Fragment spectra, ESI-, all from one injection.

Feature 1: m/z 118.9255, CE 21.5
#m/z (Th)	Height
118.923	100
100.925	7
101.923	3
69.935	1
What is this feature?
Likely inorganic or metal-containing ion. A better scan would help confirm this. Estimated probability 0.78. The spectrum may be mixed. Retention 18.7 min.

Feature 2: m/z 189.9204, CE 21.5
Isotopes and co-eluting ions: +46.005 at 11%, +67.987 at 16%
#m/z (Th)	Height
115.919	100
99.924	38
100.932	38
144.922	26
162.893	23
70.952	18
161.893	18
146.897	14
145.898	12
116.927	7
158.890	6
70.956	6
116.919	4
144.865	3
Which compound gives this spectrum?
Likely inorganic or metal-containing ion. Estimated probability 0.80. Retention 18.7 min.

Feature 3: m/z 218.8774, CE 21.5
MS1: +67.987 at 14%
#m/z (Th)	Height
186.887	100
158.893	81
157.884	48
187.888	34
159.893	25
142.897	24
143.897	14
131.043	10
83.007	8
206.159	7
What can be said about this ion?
Likely inorganic or metal-containing ion. Estimated probability 0.80. Retention 18.7 min.

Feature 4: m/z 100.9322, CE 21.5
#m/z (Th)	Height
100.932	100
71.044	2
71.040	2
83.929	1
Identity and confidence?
Likely inorganic or metal-containing ion. A better scan would help confirm this. Estimated probability 0.78. Retention 18.8 min.

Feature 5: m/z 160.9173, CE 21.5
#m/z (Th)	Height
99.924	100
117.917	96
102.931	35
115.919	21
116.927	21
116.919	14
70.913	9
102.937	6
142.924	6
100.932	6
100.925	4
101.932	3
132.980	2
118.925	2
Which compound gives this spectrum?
Likely inorganic or metal-containing ion. Estimated probability 0.80. The spectrum may be mixed. Retention 18.8 min.

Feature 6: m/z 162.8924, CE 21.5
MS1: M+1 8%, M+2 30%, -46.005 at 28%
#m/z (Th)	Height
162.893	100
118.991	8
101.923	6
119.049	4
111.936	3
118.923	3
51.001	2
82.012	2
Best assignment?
Likely inorganic or metal-containing ion. A better scan would help confirm this. Estimated probability 0.78. Retention 18.8 min.

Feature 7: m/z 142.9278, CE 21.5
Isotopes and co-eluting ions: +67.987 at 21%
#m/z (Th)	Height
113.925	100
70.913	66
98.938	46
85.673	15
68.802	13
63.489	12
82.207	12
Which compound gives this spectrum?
Likely inorganic or metal-containing ion. A better scan would help confirm this. Estimated probability 0.78. Retention 18.8 min.

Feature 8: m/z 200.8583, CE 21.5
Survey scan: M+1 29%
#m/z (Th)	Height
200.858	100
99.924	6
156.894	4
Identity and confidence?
Likely inorganic or metal-containing ion. A better scan would help confirm this. Estimated probability 0.78. Retention 18.8 min.

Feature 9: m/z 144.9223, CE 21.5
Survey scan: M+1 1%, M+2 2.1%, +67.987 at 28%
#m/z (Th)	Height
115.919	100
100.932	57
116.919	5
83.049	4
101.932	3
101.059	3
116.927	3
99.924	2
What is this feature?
Likely inorganic or metal-containing ion. Estimated probability 0.80. Retention 18.8 min.

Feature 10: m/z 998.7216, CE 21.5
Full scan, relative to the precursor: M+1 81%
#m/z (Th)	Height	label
998.722	100	precursor
279.233	50	C18H31O2-
277.217	23	C18H29O2-
110.973	6
279.201	2
849.936	2
134.846	2
91.065	2
Best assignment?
Likely formula C59H102NO9P ([M-H]-, ion C59H101NO9P-). Class: Glycerophospholipids. Estimated probability 0.96. Retention 18.8 min.
Structure candidates for C59H102NO9P [M-H]-, most likely first: 30% CCC=CCC=CCC=CCCCCCCCC(=O)OC(COC(=O)CCCCCCCC=CCC=CCCCCC)COP(=O)(O)OCCNC(=O)CCCCCCCC=CCC=CCCCCC; 70% none of these

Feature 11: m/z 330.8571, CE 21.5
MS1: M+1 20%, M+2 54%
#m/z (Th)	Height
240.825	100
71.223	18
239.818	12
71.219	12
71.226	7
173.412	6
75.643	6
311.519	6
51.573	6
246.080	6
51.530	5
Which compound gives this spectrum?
Likely inorganic or metal-containing ion. A better scan would help confirm this. Estimated probability 0.78. Retention 18.8 min.

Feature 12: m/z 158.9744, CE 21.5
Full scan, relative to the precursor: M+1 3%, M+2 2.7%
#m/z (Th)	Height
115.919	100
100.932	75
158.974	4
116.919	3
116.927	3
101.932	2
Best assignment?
Likely inorganic or metal-containing ion. Estimated probability 0.80. Retention 18.8 min.

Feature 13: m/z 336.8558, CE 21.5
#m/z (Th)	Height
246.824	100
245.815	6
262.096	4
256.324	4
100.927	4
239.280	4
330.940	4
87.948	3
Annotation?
Likely inorganic or metal-containing ion. A better scan would help confirm this. Estimated probability 0.78. Retention 18.8 min.

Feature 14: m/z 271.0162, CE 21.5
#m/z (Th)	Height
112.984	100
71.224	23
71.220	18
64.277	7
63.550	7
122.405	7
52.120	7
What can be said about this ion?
Likely inorganic or metal-containing ion. A better scan would help confirm this. Estimated probability 0.78. Retention 18.8 min.

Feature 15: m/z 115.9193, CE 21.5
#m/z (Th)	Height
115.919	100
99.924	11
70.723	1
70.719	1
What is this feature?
Likely inorganic or metal-containing ion. A better scan would help confirm this. Estimated probability 0.78. Retention 18.8 min.

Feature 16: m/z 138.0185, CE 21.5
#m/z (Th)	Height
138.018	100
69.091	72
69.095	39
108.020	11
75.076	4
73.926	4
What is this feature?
Likely inorganic or metal-containing ion. A better scan would help confirm this. Estimated probability 0.78. Retention 18.8 min.

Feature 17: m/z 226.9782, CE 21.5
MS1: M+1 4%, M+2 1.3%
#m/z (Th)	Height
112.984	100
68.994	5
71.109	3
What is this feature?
Likely inorganic or metal-containing ion. A better scan would help confirm this. Estimated probability 0.78. Retention 18.9 min.

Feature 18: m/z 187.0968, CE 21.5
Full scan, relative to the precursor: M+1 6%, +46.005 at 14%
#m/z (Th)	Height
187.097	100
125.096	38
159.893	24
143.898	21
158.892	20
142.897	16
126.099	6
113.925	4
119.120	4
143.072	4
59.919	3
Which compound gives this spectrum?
Likely inorganic or metal-containing ion. A better scan would help confirm this. Estimated probability 0.78. Retention 18.9 min.

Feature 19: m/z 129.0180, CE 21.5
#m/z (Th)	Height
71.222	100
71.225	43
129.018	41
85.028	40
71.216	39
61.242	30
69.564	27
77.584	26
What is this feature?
Likely inorganic or metal-containing ion. A better scan would help confirm this. Estimated probability 0.78. The spectrum may be mixed. Retention 18.9 min.

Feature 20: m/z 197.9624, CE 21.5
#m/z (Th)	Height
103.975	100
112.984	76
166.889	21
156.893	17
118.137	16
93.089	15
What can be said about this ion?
Likely inorganic or metal-containing ion. Estimated probability 0.80. Retention 18.9 min.

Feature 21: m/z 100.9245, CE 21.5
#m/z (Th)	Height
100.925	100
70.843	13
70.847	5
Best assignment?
Likely inorganic or metal-containing ion. A better scan would help confirm this. Estimated probability 0.78. The spectrum may be mixed. Retention 18.9 min.

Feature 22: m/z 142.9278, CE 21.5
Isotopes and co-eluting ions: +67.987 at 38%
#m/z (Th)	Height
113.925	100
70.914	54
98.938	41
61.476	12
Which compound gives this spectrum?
Likely inorganic or metal-containing ion. A better scan would help confirm this. Estimated probability 0.78. Retention 19.0 min.

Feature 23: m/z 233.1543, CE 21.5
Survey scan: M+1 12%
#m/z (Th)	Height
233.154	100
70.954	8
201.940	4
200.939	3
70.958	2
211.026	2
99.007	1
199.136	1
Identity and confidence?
Likely inorganic or metal-containing ion. A better scan would help confirm this. Estimated probability 0.78. Retention 19.0 min.

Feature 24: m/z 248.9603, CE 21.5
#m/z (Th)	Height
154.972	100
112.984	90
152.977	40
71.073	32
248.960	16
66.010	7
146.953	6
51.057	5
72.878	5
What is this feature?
Likely inorganic or metal-containing ion. Estimated probability 0.80. Retention 19.0 min.

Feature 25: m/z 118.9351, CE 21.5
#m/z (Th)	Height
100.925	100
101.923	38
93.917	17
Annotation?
Likely inorganic or metal-containing ion. A better scan would help confirm this. Estimated probability 0.78. The spectrum may be mixed. Retention 19.0 min.

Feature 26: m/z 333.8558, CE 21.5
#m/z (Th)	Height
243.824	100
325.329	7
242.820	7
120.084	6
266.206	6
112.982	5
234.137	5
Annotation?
Likely inorganic or metal-containing ion. A better scan would help confirm this. Estimated probability 0.78. Retention 19.0 min.

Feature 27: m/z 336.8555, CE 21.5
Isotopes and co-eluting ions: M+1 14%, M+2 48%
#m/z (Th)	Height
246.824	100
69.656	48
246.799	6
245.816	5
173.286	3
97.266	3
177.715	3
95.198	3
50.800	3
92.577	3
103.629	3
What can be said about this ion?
Likely inorganic or metal-containing ion. A better scan would help confirm this. Estimated probability 0.78. Retention 19.0 min.

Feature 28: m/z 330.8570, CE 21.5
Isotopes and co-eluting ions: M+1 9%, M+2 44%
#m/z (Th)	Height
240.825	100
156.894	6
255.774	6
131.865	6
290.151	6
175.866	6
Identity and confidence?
Likely inorganic or metal-containing ion. Estimated probability 0.65. Retention 19.0 min.

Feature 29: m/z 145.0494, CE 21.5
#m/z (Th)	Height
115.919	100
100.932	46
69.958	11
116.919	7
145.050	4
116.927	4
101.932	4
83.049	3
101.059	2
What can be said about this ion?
Likely inorganic or metal-containing ion. Estimated probability 0.80. The spectrum may be mixed. Retention 19.0 min.

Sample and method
Species: Solanum lycopersicum
Mass spectrometer: Thermo Q Exactive Plus Orbitrap
Run details: treatment: hypoxia (48 h waterlogging); method: C30 reversed phase, negative mode; strain: Moneymaker; material: roots; extract: isopropanol/chloroform/methanol lipid extraction; chromatography: Reversed phase; Thermo Accucore C30 (150 x 2.1mm,2.6um)
Dataset: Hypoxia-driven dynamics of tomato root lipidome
